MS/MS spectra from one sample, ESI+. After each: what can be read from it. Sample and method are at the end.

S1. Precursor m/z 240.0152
strong (>30%): 167.9936 [C7H6NS2+ (loss of C3H4O2)] 222.0042 [C10H8NOS2+ (loss of H2O)] 240.0146 [C10H10NO2S2+ (precursor)]
medium (5-30%): 154.1226 168.9969 169.9893 194.1539 222.1487 223.0071
weak (<5%): 86.0605 95.0858 166.0859 223.1519 223.9996
-> Ion C10H10NO2S2+, likely [M+H]+ of C10H9NO2S2; structure open. (p = 0.79). Eluted at 237 s.
Candidates for C10H9NO2S2 [M+H]+, with the chance of each: 3-(1,3-benzothiazol-2-ylsulfanyl)propanoic acid, O=C(O)CCSc1nc2ccccc2s1 0.46; 2-(1,3-benzothiazol-2-ylsulfanyl)propanoic acid, CC(Sc1nc2ccccc2s1)C(=O)O 0.04; not listed 0.50

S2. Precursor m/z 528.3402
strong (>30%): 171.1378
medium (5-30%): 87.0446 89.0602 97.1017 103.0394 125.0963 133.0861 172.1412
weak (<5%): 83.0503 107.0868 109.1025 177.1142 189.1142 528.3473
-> By mass alone: 103.0394 C4H7O3+, 97.1017 C7H13+, 89.0602 C4H9O2+, 87.0446 C4H7O2+. Often a marker: 89.0602 (polyethylene glycol unit); isomers are possible. Tentative formulas, best first: C24H50NO11+ 0.18. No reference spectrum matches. Eluted at 282 s.

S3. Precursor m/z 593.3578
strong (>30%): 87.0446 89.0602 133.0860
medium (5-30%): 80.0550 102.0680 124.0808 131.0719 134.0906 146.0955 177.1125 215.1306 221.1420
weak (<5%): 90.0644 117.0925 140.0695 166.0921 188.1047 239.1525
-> By mass alone: 89.0602 C4H9O2+, 87.0446 C4H7O2+. Often a marker: 89.0602 (polyethylene glycol unit); isomers are possible. No confident formula. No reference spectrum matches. Eluted at 236 s.

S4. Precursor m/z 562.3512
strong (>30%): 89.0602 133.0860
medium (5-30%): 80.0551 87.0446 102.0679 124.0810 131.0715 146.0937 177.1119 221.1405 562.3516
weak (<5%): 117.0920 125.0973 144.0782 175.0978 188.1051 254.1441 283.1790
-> By mass alone: 131.0715 C6H11O3+, 89.0602 C4H9O2+, 87.0446 C4H7O2+. Often a marker: 89.0602 (polyethylene glycol unit); isomers are possible. No confident formula. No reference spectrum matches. Eluted at 235 s.

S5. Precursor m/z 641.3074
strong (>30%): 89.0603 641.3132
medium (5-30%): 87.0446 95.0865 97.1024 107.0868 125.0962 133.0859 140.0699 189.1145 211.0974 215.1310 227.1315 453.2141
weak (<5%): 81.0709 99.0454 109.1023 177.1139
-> By mass alone: 109.1023 C8H13+, 97.1024 C7H13+, 95.0865 C7H11+, 89.0603 C4H9O2+, 87.0446 C4H7O2+, 81.0709 C6H9+. Often a marker: 89.0603 (polyethylene glycol unit); isomers are possible. No confident formula. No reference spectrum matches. Eluted at 273 s.

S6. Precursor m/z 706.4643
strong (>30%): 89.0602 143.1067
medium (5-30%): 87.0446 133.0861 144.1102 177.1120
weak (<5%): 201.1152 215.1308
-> By mass alone: 89.0602 C4H9O2+, 87.0446 C4H7O2+. Often a marker: 89.0602 (polyethylene glycol unit); isomers are possible. No confident formula. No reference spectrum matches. Eluted at 241 s.

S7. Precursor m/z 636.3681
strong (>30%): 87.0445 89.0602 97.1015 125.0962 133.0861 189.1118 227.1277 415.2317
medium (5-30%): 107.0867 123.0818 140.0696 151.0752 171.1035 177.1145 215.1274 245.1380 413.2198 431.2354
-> By mass alone: 107.0867 C8H11+, 97.1015 C7H13+, 89.0602 C4H9O2+, 87.0445 C4H7O2+. Often a marker: 89.0602 (polyethylene glycol unit); isomers are possible. No confident formula. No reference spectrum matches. Eluted at 265 s.

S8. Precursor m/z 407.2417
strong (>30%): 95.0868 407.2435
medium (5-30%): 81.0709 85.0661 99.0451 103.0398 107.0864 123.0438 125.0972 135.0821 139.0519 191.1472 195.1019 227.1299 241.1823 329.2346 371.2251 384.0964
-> By mass alone: 125.0972 C8H13O+, 107.0864 C8H11+, 103.0398 C4H7O3+, 99.0451 C5H7O2+, 81.0709 C6H9+. No confident formula. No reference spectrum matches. Eluted at 264 s.

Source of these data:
Source: Homo sapiens
Mass spectrometer: Q Exactive
Preparation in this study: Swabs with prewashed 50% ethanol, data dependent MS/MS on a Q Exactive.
Extract: 50% ethanol swab
Material: skin or object surface swab
Title: MS Group 4 Person 4.1 through 4.4
